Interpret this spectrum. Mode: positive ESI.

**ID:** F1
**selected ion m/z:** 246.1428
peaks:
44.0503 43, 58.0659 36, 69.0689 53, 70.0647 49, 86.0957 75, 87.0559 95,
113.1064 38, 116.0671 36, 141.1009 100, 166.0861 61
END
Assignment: Low-mass fragments fit 70.0647 C4H8N+.

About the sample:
Organism or sample type: Homo sapiens
Acquired on: 6545 Q-TOF LC/MS
Title: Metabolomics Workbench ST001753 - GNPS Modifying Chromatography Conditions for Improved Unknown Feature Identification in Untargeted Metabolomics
